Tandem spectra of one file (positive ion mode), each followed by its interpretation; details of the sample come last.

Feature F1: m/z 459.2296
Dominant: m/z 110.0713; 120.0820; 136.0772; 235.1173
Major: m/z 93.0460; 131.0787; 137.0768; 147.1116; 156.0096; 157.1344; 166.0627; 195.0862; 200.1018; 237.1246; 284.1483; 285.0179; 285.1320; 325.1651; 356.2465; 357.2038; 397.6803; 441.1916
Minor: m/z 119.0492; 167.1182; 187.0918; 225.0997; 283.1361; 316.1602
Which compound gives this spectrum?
Fragments with one fitting formula: 167.1182 C9H15N2O+, 157.1344 C8H17N2O+, 147.1116 C6H15N2O2+. Observed at 163 s.

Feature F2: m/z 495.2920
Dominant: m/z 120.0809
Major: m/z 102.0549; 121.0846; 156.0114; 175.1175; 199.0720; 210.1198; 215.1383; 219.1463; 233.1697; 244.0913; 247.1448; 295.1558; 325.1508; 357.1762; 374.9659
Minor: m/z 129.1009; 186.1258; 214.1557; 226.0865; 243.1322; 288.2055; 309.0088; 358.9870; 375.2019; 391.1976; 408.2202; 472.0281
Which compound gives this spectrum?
Fragments with one fitting formula: 120.0809 C8H10N+, 102.0549 C4H8NO2+. Commonly read as 120.0809 (phenylalanine immonium), though other structures fit. Observed at 166 s.

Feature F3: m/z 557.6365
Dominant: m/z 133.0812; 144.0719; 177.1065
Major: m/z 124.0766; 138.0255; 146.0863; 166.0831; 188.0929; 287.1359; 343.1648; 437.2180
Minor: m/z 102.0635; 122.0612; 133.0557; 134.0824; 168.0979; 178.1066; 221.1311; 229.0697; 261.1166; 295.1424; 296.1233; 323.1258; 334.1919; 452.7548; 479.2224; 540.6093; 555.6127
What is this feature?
Precursor loses NH3 to 540.6093. Fragments with one fitting formula: 124.0766 C7H10NO+. Observed at 180 s.

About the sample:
Species: Homo sapiens
MS platform: maXis
Run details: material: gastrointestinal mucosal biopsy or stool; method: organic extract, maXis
Data set: Human dataset
Tags: Human, Gastrointestinal tract
